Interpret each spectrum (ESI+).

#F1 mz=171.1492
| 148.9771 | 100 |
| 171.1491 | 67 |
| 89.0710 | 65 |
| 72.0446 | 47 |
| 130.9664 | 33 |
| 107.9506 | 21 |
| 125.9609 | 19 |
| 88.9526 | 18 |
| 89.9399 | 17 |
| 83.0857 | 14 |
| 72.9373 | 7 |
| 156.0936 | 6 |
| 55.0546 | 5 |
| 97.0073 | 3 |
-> Tentative composition C9H19N2O+. Retention time: 230 s.

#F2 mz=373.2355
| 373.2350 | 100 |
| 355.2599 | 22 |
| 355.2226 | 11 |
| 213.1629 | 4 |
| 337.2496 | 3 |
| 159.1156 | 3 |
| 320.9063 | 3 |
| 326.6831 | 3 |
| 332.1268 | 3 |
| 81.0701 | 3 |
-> Tentative composition C21H34NaO4+. This scan alone may not settle the call. Retention time: 230 s.

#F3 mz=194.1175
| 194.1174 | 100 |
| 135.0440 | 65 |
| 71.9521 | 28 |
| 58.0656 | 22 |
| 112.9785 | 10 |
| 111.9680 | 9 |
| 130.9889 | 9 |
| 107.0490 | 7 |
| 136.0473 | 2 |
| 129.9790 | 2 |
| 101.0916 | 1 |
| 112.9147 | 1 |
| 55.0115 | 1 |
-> Ion C11H16NO2+, likely [M]+ of C11H16NO2; structure open. Confidence 0.81. Retention time: 228 s.
Peak assignments: 58.0656 = C3H8N+ (loss of C8H8O2); 107.0490 = C7H7O+ (loss of C4H9NO); 135.0440 = C8H7O2+ (loss of C3H9N); 194.1174 = C11H16NO2+ (precursor)
Chance of each structure for C11H16NO2 [M]+: (4-carboxyphenyl)methyl-trimethylazanium, C[N+](C)(C)Cc1ccc(C(=O)O)cc1: 0.48; (3-carboxyphenyl)methyl-trimethylazanium, C[N+](C)(C)Cc1cccc(C(=O)O)c1: 0.03; none of these: 0.49

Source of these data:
Source: Rattus
MS platform: Q Exactive
Preparation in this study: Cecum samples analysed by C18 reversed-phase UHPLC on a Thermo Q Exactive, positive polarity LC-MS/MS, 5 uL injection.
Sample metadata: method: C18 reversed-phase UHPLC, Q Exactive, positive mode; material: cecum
Project: SEED - Rat Cecum
Accession: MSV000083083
